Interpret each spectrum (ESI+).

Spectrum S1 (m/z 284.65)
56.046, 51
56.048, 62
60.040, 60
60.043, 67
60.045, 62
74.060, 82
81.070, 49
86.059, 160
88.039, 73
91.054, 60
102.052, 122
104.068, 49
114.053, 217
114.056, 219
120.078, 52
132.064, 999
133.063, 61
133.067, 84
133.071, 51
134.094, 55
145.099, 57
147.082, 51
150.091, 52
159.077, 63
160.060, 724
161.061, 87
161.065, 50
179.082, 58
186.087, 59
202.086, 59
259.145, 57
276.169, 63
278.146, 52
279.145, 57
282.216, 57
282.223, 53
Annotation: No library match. No confident formula. Small ions: 74.060 C3H8NO+, 60.045 C2H6NO+. Retention time: 717 s.

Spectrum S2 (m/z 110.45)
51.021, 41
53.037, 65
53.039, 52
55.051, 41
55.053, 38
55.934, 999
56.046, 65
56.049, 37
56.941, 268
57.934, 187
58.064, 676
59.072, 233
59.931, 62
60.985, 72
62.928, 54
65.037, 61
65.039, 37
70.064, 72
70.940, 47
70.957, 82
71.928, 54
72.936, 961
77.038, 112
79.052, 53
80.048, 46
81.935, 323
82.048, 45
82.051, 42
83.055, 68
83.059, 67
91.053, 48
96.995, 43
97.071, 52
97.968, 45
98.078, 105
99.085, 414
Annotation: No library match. No confident formula. Retention time: 718 s.

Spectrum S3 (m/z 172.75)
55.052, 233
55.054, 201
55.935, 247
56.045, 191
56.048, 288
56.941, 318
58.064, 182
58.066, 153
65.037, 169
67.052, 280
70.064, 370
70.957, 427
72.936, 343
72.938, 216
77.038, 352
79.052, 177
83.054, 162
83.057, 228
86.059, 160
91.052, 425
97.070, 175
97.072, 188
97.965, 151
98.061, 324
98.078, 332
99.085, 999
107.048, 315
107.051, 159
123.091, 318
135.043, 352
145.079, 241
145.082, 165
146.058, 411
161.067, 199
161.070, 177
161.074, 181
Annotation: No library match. No confident formula. Retention time: 718 s.

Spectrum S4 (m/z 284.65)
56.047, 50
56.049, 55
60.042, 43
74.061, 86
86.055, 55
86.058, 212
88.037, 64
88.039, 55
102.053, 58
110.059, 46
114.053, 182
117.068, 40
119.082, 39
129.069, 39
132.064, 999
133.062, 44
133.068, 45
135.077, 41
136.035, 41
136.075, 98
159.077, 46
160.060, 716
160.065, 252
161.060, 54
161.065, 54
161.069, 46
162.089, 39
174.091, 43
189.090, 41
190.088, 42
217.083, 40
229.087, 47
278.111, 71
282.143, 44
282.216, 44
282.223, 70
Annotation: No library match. No confident formula. Small ions: 56.049 C3H6N+. Retention time: 718 s.

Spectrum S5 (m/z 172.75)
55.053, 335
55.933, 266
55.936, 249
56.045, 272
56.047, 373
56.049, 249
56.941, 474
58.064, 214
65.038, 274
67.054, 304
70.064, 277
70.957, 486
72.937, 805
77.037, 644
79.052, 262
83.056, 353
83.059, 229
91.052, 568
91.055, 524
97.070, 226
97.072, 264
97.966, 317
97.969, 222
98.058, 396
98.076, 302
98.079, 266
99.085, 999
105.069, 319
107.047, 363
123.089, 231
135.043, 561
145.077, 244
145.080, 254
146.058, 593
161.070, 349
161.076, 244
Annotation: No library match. No confident formula. Retention time: 718 s.

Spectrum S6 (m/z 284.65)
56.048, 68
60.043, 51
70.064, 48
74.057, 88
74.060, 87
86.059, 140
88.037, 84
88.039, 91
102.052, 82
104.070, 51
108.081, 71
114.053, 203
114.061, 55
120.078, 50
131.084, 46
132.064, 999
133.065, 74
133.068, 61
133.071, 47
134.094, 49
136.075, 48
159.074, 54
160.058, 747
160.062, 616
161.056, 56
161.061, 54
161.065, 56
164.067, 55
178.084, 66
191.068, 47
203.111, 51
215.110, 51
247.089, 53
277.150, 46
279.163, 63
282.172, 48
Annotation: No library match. No confident formula. Small ions: 74.060 C3H8NO+. Retention time: 718 s.

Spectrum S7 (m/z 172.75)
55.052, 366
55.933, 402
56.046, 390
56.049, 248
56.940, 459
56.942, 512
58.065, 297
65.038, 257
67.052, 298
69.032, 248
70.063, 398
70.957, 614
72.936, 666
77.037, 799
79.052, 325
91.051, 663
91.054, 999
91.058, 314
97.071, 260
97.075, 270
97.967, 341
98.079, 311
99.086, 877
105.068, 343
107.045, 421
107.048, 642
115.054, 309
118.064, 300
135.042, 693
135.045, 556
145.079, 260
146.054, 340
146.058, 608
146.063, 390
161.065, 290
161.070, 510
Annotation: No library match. No confident formula. Retention time: 719 s.

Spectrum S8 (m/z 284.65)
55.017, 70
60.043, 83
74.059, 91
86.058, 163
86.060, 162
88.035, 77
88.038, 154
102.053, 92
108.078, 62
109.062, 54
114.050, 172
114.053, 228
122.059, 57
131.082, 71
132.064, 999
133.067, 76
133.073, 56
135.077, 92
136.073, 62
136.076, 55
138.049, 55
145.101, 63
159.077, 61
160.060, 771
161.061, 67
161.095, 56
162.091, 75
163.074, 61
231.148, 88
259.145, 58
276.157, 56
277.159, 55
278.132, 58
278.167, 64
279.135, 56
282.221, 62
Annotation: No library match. No confident formula. Retention time: 719 s.

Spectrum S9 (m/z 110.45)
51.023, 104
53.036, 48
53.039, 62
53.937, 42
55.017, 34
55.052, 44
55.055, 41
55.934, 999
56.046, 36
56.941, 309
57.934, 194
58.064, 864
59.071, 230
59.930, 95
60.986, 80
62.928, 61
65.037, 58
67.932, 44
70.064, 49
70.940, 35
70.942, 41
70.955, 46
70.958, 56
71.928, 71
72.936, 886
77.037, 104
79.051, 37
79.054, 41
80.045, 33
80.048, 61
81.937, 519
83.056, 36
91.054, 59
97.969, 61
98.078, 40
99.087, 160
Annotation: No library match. No confident formula. Retention time: 720 s.

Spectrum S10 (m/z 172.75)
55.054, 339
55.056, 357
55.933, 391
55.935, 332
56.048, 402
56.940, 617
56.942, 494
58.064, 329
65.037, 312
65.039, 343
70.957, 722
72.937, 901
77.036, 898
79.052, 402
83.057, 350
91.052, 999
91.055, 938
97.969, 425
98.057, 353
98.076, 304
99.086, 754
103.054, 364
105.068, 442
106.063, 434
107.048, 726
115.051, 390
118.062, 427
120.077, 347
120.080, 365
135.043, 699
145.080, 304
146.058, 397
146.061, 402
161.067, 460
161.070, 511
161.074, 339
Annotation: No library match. No confident formula. Retention time: 720 s.

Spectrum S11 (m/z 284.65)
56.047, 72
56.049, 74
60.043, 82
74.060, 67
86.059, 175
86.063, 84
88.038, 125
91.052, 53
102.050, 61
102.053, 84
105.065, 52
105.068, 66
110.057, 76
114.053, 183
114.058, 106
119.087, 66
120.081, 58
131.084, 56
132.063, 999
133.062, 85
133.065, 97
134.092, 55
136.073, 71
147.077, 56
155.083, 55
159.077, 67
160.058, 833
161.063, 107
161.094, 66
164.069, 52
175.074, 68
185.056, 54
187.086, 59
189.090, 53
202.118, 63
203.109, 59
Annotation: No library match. No confident formula. Small ions: 74.060 C3H8NO+, 56.049 C3H6N+. Retention time: 720 s.

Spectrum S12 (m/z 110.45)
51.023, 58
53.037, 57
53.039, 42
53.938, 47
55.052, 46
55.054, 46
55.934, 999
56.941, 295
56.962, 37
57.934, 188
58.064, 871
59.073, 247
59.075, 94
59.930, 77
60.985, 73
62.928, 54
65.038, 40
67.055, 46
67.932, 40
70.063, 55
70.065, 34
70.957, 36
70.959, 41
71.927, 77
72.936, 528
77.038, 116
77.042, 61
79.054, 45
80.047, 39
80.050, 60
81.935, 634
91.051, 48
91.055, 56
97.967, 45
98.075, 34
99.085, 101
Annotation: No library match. No confident formula. Retention time: 720 s.

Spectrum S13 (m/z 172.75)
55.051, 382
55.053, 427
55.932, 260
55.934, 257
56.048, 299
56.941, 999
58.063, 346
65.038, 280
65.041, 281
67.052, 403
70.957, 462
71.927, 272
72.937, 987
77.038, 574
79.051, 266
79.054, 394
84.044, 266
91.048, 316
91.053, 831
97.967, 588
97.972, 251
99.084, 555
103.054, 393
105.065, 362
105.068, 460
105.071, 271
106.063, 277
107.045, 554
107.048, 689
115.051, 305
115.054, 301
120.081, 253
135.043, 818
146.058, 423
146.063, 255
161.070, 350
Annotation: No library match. No confident formula. Retention time: 720 s.

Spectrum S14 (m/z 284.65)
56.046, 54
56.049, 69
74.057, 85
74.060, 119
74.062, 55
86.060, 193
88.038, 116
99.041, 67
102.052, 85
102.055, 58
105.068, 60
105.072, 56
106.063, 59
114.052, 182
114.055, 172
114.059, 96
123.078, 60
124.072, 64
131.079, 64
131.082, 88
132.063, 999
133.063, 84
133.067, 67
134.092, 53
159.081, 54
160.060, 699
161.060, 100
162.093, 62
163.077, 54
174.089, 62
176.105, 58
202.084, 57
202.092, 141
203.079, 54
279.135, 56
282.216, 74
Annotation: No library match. No confident formula. Small ions: 74.060 C3H8NO+, 56.049 C3H6N+. Retention time: 721 s.

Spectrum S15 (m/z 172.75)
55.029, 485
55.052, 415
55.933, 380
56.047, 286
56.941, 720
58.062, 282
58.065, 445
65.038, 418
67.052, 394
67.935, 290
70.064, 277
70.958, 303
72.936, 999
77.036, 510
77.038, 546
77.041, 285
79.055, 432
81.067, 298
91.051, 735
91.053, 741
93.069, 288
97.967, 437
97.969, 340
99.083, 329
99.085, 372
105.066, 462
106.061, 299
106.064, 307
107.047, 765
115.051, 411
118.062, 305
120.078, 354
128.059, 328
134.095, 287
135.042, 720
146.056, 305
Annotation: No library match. No confident formula. Retention time: 721 s.

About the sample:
Organism listed for the study: Water
Material: drinking water passive sampler extract
Method: in-house method, reversed-phase LC-HRMS
Keywords: Network
